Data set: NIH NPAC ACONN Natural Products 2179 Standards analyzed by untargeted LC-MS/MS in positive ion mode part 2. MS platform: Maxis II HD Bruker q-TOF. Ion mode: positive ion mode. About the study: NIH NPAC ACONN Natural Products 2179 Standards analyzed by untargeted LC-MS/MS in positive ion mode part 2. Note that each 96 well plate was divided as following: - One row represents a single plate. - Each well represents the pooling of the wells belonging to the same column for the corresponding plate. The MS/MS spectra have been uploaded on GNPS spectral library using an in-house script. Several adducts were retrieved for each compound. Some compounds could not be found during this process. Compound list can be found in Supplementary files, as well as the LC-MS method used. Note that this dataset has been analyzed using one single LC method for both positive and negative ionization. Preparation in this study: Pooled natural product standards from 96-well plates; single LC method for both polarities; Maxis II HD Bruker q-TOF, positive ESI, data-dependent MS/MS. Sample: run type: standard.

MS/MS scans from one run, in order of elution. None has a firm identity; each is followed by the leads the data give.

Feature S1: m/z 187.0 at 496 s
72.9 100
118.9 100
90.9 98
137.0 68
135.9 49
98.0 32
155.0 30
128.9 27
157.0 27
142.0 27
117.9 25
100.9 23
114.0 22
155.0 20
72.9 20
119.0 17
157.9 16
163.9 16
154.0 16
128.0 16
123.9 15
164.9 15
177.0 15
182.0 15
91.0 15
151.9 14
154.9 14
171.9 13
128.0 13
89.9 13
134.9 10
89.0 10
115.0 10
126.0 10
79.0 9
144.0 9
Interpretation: Likely inorganic or metal-containing ion. This scan alone may not settle the call. (p = 0.77)

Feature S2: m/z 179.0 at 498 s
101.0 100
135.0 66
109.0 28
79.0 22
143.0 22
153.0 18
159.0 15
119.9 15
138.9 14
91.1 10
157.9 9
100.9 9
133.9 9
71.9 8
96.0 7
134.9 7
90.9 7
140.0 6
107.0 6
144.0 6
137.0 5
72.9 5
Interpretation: Likely inorganic or metal-containing ion. (p = 0.80)

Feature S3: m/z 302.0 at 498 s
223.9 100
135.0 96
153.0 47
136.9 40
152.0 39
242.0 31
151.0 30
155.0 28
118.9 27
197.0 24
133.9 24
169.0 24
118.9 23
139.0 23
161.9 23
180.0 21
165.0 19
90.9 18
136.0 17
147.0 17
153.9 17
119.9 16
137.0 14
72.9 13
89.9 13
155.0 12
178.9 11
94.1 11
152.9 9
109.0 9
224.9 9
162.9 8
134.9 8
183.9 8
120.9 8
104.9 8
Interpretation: Likely inorganic or metal-containing ion. (p = 0.80)

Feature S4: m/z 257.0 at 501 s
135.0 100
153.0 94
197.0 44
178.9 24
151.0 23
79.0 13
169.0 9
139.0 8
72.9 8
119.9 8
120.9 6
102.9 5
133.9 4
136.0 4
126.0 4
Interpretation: Likely inorganic or metal-containing ion. (p = 0.80)

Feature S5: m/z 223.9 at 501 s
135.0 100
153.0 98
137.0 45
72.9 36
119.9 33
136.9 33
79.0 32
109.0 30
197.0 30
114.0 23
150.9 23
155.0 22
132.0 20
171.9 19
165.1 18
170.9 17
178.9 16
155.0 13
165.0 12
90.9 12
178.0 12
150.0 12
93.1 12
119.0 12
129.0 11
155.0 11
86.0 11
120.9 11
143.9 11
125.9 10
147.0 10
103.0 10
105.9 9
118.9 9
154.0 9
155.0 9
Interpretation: Likely inorganic or metal-containing ion. This scan alone may not settle the call. (p = 0.75)

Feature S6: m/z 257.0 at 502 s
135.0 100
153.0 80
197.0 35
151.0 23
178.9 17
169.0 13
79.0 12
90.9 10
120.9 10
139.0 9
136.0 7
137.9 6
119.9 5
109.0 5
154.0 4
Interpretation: Likely inorganic or metal-containing ion. (p = 0.80)

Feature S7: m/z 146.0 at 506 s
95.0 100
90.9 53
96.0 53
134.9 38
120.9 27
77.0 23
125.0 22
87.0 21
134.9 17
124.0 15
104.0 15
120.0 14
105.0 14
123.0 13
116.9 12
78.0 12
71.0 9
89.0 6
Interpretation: Likely inorganic or metal-containing ion. This scan alone may not settle the call. (p = 0.68)

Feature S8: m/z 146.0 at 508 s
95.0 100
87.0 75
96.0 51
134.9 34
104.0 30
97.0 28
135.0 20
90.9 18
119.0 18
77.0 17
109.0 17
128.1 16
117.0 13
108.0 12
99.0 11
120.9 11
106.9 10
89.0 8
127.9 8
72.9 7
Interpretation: Likely inorganic or metal-containing ion. This scan alone may not settle the call. (p = 0.73)
